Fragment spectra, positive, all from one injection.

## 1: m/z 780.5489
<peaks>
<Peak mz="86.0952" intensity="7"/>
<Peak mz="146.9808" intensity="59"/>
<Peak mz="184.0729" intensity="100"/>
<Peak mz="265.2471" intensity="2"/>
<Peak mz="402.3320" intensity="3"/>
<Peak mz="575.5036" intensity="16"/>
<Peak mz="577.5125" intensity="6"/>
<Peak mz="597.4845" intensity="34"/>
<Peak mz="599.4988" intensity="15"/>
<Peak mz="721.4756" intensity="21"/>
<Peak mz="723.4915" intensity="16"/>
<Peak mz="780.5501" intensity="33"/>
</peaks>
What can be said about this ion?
Tentative composition C42H80NNaO8P+. (p = 0.62). Eluted at 541 s.
Fragment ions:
  m/z 86.0952 C5H12N+
  m/z 146.9808 C2H5NaO4P+
  m/z 575.5036 C37H67O4+
  m/z 577.5125 C35H70NaO4+
  m/z 721.4756 C39H71NaO8P+ loss of C3H9N
  m/z 723.4915 C39H73NaO8P+ loss of C3H7N
  m/z 780.5501 C42H80NNaO8P+ precursor

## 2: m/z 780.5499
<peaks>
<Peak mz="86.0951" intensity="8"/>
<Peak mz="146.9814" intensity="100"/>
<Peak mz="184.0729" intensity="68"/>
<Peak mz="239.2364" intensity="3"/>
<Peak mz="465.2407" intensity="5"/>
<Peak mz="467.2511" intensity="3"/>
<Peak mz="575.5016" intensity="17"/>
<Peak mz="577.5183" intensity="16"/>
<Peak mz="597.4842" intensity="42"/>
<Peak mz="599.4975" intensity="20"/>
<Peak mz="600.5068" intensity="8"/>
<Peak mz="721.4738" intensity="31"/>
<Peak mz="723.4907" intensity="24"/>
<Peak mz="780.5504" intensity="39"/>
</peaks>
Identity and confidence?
Tentatively the lipid PC 34:2 (C42H80NO8P, [M+Na]+). (p = 0.58). Eluted at 550 s.
Fragment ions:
  m/z 146.9814 C2H5NaO4P+
  m/z 577.5183 C37H69O4+
  m/z 599.4975 C37H68NaO4+
  m/z 721.4738 C39H71NaO8P+ loss of C3H9N
  m/z 723.4907 C39H73NaO8P+ loss of C3H7N
  m/z 780.5504 C42H80NNaO8P+ precursor

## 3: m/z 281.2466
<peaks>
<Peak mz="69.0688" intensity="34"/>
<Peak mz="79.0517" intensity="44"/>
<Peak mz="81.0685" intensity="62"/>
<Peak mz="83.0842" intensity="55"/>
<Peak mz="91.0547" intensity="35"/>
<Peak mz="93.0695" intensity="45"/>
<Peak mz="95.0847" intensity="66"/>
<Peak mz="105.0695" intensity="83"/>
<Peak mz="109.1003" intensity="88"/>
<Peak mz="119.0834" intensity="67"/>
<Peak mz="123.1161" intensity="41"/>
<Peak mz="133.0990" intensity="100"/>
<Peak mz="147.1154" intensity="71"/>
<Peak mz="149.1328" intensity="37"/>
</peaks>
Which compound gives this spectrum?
Ion formula C18H33O2+; adduct and structure open. This scan alone may not settle the call. (p = 0.98). Eluted at 521 s.
Fragment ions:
  m/z 69.0688 C5H9+
  m/z 91.0547 C7H7+
  m/z 93.0695 C7H9+
  m/z 95.0847 C7H11+
  m/z 105.0695 C8H9+
  m/z 109.1003 C8H13+
  m/z 123.1161 C9H15+
  m/z 147.1154 C11H15+
  m/z 149.1328 C11H17+

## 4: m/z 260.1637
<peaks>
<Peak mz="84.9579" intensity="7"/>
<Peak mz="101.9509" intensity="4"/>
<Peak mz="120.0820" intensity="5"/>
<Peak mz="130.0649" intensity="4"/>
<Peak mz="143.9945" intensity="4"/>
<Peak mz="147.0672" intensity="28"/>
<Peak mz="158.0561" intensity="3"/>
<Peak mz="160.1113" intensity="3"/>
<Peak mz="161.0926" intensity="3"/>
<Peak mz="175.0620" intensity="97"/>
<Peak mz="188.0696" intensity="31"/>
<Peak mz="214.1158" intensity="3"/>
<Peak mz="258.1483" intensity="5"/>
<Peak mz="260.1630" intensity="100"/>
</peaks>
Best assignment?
[M+H]+ of C16H21NO2; best candidate, uncertain: 2-heptyl-3-hydroxy-4(1H)-Quinolone, CCCCCCCc1nc2ccccc2c(O)c1O. Class: Quinolines and derivatives. (p = 0.63). Eluted at 443 s.
Structure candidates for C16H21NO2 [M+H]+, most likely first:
  2-heptyl-3-hydroxy-4(1H)-Quinolone, CCCCCCCc1nc2ccccc2c(O)c1O, p=0.63
  2-heptan-2-yl-3-hydroxy-1H-quinolin-4-one, CCCCCC(C)c1[nH]c2ccccc2c(=O)c1O, p=0.05
  other, p=0.32
Fragment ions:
  m/z 130.0649 C9H8N+
  m/z 147.0672 C9H9NO+•
  m/z 175.0620 C10H9NO2+•
  m/z 188.0696 C11H10NO2+ loss of C5H12
  m/z 260.1630 C16H22NO2+ precursor

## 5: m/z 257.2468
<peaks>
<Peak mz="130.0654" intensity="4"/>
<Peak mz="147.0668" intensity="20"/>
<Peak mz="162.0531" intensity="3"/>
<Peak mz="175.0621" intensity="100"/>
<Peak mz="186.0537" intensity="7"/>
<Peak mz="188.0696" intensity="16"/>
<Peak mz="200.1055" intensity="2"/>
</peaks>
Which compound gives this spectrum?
Tentative composition C16H33O2+. This scan alone may not settle the call. Some main peaks are unassigned, so the spectrum may be mixed. Eluted at 547 s.

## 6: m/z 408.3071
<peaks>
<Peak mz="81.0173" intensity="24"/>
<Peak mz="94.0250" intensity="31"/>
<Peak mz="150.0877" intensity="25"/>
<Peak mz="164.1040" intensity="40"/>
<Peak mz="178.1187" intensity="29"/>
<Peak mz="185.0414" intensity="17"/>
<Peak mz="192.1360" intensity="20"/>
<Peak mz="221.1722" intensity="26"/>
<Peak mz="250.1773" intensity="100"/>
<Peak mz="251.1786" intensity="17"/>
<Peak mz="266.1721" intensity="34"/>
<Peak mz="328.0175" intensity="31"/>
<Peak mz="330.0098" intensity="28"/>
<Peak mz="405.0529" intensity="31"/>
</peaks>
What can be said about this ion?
C22H43NNaO4+; most likely C22H43NO4 as [M+Na]+. No structure assigned. This scan alone may not settle the call. (p = 0.71). Eluted at 542 s.
Fragment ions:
  m/z 81.0173 CH5O4+
  m/z 150.0877 C7H13NNaO+
  m/z 164.1040 C8H15NNaO+
  m/z 192.1360 C10H19NNaO+
  m/z 250.1773 C13H25NNaO2+
  m/z 266.1721 C13H25NNaO3+

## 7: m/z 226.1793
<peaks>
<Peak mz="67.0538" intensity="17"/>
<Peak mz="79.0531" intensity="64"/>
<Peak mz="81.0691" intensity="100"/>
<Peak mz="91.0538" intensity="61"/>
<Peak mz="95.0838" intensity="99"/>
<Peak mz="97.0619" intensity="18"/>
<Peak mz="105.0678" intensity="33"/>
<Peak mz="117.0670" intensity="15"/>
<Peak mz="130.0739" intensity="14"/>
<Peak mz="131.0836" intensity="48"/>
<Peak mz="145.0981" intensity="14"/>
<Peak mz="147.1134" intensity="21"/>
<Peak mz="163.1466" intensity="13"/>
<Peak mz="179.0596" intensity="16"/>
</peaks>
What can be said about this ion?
Tentative composition C13H24NO2+. The call may need more than this one scan. Some main peaks are unassigned, so the spectrum may be mixed. Eluted at 551 s.

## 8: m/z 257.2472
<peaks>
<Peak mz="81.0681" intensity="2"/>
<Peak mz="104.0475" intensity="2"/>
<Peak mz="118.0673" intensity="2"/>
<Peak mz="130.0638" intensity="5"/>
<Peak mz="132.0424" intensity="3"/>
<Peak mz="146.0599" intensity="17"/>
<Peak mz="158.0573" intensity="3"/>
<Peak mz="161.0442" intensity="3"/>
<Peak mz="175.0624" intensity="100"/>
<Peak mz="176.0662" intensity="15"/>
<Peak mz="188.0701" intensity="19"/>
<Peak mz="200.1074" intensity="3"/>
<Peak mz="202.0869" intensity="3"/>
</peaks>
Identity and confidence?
C16H33O2+; most likely C16H32O2 as [M+H]+. No structure assigned. Some main peaks are unassigned, so the spectrum may be mixed. Eluted at 550 s.

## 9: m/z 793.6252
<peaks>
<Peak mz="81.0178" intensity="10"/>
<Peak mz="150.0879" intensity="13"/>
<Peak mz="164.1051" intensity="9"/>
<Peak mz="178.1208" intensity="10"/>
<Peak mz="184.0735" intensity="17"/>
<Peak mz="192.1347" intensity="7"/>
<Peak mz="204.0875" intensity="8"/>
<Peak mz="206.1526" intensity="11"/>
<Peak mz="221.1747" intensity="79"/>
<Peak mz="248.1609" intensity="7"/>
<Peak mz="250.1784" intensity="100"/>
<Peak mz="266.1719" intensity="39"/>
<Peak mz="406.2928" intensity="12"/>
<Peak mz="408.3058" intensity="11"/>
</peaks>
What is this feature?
Tentative composition C44H86N2NaO8+. This ion alone may not settle the call. (p = 0.60). Eluted at 546 s.
Fragment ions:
  m/z 81.0178 CH5O4+
  m/z 150.0879 C7H13NNaO+
  m/z 164.1051 C8H15NNaO+
  m/z 192.1347 C10H19NNaO+
  m/z 206.1526 C13H20NO+
  m/z 221.1747 C11H25O4+
  m/z 248.1609 C13H23NNaO2+
  m/z 266.1719 C13H25NNaO3+
  m/z 408.3058 C22H43NNaO4+

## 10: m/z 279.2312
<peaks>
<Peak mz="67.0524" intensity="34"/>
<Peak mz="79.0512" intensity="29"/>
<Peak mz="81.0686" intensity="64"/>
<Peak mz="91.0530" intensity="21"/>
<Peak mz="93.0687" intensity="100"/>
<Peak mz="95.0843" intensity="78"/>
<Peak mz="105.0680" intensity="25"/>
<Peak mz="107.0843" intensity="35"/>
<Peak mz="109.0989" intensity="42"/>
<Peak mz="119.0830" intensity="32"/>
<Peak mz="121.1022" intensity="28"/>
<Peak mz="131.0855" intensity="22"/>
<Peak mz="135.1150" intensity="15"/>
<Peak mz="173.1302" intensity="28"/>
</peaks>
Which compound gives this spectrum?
Ion formula C18H31O2+; adduct and structure open. This scan alone may not settle the call. Eluted at 408 s.

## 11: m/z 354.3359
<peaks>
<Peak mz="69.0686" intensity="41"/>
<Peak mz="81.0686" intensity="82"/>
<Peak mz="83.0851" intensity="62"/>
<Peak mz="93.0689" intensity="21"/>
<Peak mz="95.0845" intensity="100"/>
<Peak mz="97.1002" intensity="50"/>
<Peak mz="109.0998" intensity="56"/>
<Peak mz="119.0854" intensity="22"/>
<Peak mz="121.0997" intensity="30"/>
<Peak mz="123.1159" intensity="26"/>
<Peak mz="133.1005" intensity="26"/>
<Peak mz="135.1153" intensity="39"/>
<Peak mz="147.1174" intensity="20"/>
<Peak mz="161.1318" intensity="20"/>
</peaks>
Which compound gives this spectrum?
C22H44NO2+; most likely C22H43NO2 as [M+H]+. No structure assigned. (p = 0.72). Eluted at 524 s.
Fragment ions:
  m/z 83.0851 C6H11+
  m/z 93.0689 C7H9+
  m/z 95.0845 C7H11+
  m/z 97.1002 C7H13+
  m/z 119.0854 C9H11+
  m/z 123.1159 C9H15+
  m/z 133.1005 C10H13+
  m/z 147.1174 C11H15+
  m/z 161.1318 C12H17+

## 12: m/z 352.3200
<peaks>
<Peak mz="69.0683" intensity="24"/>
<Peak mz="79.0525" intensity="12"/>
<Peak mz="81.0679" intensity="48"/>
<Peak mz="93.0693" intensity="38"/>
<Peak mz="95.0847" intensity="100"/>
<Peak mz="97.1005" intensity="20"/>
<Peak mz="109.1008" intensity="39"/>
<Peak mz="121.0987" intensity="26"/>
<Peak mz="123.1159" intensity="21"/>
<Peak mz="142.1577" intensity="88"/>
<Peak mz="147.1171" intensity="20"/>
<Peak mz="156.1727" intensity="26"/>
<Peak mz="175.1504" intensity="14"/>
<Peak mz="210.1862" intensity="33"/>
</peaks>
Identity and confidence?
Tentative composition C22H42NO2+. (p = 0.89). Eluted at 489 s.
Fragment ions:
  m/z 93.0693 C7H9+
  m/z 95.0847 C7H11+
  m/z 97.1005 C7H13+
  m/z 109.1008 C8H13+
  m/z 123.1159 C9H15+
  m/z 147.1171 C11H15+

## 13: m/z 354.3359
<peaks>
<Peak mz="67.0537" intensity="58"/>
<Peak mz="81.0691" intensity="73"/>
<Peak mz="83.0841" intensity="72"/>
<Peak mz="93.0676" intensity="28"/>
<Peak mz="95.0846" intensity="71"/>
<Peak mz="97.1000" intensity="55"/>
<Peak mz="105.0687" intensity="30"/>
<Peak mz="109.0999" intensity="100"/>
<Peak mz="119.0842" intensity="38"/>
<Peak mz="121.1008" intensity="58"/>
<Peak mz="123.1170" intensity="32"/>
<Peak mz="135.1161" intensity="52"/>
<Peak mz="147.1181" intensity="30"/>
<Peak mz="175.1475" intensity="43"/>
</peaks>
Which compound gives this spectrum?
Tentative composition C22H44NO2+. (p = 0.76). Eluted at 523 s.
Fragment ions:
  m/z 67.0537 C5H7+
  m/z 81.0691 C6H9+
  m/z 95.0846 C7H11+
  m/z 97.1000 C7H13+
  m/z 105.0687 C8H9+
  m/z 119.0842 C9H11+
  m/z 121.1008 C9H13+
  m/z 123.1170 C9H15+
  m/z 135.1161 C10H15+
  m/z 175.1475 C13H19+

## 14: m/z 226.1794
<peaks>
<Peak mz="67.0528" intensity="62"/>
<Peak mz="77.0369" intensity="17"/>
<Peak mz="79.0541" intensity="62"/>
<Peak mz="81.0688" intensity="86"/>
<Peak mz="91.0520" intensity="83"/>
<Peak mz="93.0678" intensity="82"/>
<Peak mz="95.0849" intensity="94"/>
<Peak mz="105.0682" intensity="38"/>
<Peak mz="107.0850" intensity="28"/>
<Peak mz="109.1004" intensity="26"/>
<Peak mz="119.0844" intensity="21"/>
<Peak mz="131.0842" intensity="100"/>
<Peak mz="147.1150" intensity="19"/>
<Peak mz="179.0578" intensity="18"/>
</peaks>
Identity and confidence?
Fragments with one fitting formula: 109.1004 C8H13+, 107.0850 C8H11+, 95.0849 C7H11+, 81.0688 C6H9+, 79.0541 C6H7+. Eluted at 552 s.

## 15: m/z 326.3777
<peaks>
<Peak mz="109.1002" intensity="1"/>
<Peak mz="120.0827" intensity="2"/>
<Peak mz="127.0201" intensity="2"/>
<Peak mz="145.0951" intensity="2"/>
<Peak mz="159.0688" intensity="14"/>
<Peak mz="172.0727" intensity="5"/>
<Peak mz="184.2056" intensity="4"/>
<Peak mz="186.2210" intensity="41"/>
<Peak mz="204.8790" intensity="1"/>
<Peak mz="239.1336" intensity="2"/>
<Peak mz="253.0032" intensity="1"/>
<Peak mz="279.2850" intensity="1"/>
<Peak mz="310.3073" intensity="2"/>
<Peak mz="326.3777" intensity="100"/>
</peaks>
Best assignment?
[M]+ of C22H48N; probably Didecyl-dimethylammonium, CCCCCCCCCC[N+](C)(C)CCCCCCCCCC or a near isomer. Class: Organonitrogen compounds. (p = 0.82). Eluted at 437 s.
Structure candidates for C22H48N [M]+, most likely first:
  Didecyl-dimethylammonium, CCCCCCCCCC[N+](C)(C)CCCCCCCCCC, p=0.34
  other, p=0.66
Fragment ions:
  m/z 184.2056 C12H26N+
  m/z 186.2210 C12H28N+
  m/z 326.3777 C22H48N+ precursor

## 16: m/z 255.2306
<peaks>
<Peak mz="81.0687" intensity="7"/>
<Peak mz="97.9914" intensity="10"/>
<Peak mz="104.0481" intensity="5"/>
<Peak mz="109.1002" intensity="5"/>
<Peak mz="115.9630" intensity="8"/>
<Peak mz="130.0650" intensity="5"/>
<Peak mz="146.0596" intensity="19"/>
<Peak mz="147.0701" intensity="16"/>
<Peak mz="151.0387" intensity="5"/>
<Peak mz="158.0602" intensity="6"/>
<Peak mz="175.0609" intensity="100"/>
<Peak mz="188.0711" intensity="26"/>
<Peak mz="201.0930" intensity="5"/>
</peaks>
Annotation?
Tentative composition C16H31O2+. This scan alone may not settle the call. Some main peaks are unassigned, so the spectrum may be mixed. Eluted at 509 s.

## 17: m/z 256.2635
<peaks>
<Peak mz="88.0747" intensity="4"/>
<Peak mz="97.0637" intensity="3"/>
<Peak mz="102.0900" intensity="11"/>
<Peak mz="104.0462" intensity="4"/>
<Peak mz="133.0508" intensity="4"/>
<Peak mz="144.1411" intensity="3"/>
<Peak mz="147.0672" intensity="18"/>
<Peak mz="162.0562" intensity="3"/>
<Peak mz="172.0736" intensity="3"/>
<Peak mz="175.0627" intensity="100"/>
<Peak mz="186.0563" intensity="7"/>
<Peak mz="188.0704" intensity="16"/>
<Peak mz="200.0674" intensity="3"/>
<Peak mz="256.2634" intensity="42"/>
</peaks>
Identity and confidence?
Ion formula C16H34NO+; adduct and structure open. This scan alone may not settle the call. Some main peaks are unassigned, so the spectrum may be mixed. Eluted at 501 s.

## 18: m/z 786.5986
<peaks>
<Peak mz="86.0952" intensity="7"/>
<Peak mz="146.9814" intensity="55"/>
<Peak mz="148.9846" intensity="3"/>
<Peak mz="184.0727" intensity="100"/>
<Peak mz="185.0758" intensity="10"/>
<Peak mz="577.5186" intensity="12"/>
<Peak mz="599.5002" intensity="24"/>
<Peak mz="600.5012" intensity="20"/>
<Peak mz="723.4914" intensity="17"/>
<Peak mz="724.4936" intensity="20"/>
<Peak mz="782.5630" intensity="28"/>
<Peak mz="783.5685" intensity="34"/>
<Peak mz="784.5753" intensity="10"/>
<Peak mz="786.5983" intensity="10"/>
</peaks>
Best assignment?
Ion formula C44H85NO8P+; adduct and structure open. Some main peaks are unassigned, so the spectrum may be mixed. Eluted at 548 s.

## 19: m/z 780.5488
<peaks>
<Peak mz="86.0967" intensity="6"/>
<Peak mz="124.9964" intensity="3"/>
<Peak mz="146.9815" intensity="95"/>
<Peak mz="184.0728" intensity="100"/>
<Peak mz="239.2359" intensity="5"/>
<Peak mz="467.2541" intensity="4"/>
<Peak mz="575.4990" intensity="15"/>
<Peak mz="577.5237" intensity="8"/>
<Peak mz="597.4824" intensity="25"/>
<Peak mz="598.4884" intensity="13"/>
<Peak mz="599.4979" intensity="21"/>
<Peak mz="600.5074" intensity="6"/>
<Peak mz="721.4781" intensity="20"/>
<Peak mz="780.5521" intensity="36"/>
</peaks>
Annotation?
Tentative composition C42H80NNaO8P+. Class: Glycerophospholipids. (p = 0.64). Eluted at 539 s.
Fragment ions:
  m/z 86.0967 C5H12N+
  m/z 146.9815 C2H5NaO4P+
  m/z 239.2359 C16H31O+
  m/z 598.4884 C33H70NNaO4P+
  m/z 599.4979 C37H68NaO4+
  m/z 721.4781 C39H71NaO8P+ loss of C3H9N
  m/z 780.5521 C42H80NNaO8P+ precursor

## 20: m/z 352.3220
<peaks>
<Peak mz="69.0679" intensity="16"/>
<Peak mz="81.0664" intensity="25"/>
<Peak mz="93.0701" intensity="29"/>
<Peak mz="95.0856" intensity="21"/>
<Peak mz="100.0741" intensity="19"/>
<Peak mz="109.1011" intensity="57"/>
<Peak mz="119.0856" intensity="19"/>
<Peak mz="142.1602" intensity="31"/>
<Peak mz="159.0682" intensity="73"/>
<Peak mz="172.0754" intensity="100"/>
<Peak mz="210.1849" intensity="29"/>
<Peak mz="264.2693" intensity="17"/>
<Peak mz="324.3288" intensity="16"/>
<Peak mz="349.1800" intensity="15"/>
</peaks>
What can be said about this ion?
Ion formula C22H42NO2+; adduct and structure open. This scan alone may not settle the call. Eluted at 484 s.

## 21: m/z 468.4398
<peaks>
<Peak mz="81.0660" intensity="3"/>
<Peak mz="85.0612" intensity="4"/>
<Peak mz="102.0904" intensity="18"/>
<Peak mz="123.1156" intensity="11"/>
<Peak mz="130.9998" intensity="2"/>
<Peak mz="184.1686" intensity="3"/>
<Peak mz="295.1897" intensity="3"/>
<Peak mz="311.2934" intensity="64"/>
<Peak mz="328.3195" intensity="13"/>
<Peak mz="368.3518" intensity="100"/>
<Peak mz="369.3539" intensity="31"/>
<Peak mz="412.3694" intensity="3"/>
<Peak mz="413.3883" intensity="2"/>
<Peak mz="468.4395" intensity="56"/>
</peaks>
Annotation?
[M+H]+ of C29H57NO3; a weak lead is CCCCCCCCCCCCCCCCCC(=O)OCCN1C(C)(C)CC(O)CC1(C)C or something close to it. Class: Fatty Acyls. (p = 0.60). Eluted at 465 s.
Structure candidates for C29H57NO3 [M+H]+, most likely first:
  CCCCCCCCCCCCCCCCCC(=O)OCCN1C(C)(C)CC(O)CC1(C)C, p=0.60
  other, p=0.40
Fragment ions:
  m/z 102.0904 C5H12NO+
  m/z 123.1156 C9H15+
  m/z 311.2934 C20H39O2+
  m/z 328.3195 C20H42NO2+
  m/z 368.3518 C23H46NO2+
  m/z 468.4395 C29H58NO3+ precursor

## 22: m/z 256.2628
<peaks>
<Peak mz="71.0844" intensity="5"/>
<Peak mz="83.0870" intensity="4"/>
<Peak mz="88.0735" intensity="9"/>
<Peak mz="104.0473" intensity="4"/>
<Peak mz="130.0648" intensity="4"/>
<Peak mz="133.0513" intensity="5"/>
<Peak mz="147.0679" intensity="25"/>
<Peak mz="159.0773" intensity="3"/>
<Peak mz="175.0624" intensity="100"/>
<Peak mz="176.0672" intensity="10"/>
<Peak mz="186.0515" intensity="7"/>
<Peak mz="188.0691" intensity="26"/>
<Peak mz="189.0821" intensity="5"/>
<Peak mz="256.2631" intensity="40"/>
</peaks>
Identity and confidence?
Ion formula C16H34NO+; adduct and structure open. This scan alone may not settle the call. Some main peaks are unassigned, so the spectrum may be mixed. Eluted at 504 s.

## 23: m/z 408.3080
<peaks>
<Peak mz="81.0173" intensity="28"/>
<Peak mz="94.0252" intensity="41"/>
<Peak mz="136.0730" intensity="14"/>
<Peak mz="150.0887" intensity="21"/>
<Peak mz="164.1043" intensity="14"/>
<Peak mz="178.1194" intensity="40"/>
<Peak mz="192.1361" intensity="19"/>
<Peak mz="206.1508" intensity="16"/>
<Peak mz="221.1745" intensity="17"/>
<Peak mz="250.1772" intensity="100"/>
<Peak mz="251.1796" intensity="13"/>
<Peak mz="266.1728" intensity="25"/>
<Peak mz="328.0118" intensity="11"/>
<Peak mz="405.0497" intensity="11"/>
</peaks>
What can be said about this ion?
C22H43NNaO4+; most likely C22H43NO4 as [M+Na]+. No structure assigned. This scan alone may not settle the call. (p = 0.71). Eluted at 543 s.
Fragment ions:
  m/z 81.0173 CH5O4+
  m/z 94.0252 C3H5NNaO+
  m/z 136.0730 C6H11NNaO+
  m/z 150.0887 C7H13NNaO+
  m/z 164.1043 C8H15NNaO+
  m/z 178.1194 C9H17NNaO+
  m/z 192.1361 C10H19NNaO+
  m/z 206.1508 C11H21NNaO+
  m/z 221.1745 C11H25O4+
  m/z 250.1772 C13H25NNaO2+
  m/z 266.1728 C13H25NNaO3+

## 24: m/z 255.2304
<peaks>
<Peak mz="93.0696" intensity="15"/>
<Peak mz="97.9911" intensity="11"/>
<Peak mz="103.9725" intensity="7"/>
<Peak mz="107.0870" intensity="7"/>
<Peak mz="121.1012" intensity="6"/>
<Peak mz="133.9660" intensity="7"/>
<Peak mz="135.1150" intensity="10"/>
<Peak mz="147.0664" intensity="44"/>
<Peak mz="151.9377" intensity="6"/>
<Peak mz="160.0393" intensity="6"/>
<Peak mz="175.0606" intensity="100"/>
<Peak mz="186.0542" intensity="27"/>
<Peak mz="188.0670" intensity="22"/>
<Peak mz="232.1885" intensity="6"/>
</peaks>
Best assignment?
Tentative composition C16H31O2+. This scan alone may not settle the call. Some main peaks are unassigned, so the spectrum may be mixed. Eluted at 515 s.

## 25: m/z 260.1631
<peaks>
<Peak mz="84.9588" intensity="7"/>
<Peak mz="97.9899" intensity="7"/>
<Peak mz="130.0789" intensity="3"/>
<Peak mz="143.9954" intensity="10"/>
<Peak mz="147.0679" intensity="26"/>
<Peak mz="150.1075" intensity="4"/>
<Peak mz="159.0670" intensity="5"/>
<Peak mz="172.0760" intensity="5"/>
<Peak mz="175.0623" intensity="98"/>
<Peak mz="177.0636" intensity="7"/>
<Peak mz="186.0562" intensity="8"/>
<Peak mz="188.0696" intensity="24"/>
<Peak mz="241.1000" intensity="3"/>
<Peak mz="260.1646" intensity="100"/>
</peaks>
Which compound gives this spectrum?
[M+H]+ of C16H21NO2; best candidate, uncertain: 2-heptyl-3-hydroxy-4(1H)-Quinolone, CCCCCCCc1nc2ccccc2c(O)c1O. Class: Quinolines and derivatives. (p = 0.62). Eluted at 438 s.
Structure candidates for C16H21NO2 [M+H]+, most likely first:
  2-heptyl-3-hydroxy-4(1H)-Quinolone, CCCCCCCc1nc2ccccc2c(O)c1O, p=0.62
  2-heptan-2-yl-3-hydroxy-1H-quinolin-4-one, CCCCCC(C)c1[nH]c2ccccc2c(=O)c1O, p=0.05
  other, p=0.33
Fragment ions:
  m/z 147.0679 C9H9NO+•
  m/z 172.0760 C11H10NO+ loss of C5H12O
  m/z 175.0623 C10H9NO2+•
  m/z 188.0696 C11H10NO2+ loss of C5H12
  m/z 260.1646 C16H22NO2+ precursor

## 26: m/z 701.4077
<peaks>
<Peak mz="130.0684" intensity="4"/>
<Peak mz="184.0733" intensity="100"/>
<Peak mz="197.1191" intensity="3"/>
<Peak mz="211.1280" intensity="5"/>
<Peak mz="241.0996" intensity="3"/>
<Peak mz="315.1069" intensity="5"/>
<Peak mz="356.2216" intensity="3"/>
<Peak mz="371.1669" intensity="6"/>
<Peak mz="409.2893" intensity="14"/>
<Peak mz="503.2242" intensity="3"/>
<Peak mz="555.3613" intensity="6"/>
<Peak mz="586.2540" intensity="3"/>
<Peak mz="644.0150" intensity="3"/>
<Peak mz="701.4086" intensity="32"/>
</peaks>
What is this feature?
Tentative formulas, best first: C42H55F2N4OS+ (86% of fragment height). Eluted at 452 s.

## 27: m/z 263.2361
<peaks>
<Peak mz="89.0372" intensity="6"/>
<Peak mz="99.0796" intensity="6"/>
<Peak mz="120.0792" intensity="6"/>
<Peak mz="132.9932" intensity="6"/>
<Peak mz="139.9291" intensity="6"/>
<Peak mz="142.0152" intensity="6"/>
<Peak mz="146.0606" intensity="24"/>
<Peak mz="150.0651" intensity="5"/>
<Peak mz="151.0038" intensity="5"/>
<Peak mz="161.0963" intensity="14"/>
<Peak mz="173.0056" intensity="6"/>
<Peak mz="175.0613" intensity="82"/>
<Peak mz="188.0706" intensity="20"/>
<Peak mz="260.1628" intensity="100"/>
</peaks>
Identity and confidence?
Ion formula C18H31O+; adduct and structure open. This ion alone may not settle the call. Some main peaks are unassigned, so the spectrum may be mixed. Eluted at 425 s.

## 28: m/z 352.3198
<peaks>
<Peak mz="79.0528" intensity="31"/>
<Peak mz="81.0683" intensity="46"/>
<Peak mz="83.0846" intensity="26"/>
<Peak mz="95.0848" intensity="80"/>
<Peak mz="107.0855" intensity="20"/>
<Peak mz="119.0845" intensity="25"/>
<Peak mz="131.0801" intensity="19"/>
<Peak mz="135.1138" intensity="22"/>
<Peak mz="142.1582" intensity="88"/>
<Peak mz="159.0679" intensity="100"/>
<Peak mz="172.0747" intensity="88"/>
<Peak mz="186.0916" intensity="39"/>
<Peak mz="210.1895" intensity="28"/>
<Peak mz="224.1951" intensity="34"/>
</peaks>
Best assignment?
Ion formula C22H42NO2+; adduct and structure open. This scan alone may not settle the call. Eluted at 485 s.

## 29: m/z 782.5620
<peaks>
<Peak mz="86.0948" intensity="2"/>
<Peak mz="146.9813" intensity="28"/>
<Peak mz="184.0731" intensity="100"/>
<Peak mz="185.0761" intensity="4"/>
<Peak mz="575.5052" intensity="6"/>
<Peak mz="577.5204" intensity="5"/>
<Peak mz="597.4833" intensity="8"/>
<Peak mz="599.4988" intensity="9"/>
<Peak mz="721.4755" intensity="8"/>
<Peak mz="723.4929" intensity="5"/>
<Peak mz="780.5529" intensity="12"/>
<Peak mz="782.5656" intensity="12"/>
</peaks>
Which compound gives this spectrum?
Tentative composition C44H81NO8P+. (p = 0.70). Eluted at 535 s.
Fragment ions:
  m/z 184.0731 C5H15NO4P+
  m/z 599.4988 C39H67O4+
  m/z 723.4929 C41H72O8P+ loss of C3H9N
  m/z 782.5656 C44H81NO8P+ precursor

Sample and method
Species: Pseudomonas aeruginosa
MS platform: impact
Preparation in this study: Cultures extracted with 1:1 ethyl acetate/methanol, dried, resuspended in methanol with glycocholic acid, diluted 10-fold. Bruker Maxis II qTOF, Agilent UPLC, Kinetex C18, 9 min water-acetonitrile gradient with 0.1% formic acid, positive mode data-dependent MS/MS.
Run details: medium: SCFM1 with 0.5% porcine gastric mucin; time: 72 h; strain: PAO1
Title: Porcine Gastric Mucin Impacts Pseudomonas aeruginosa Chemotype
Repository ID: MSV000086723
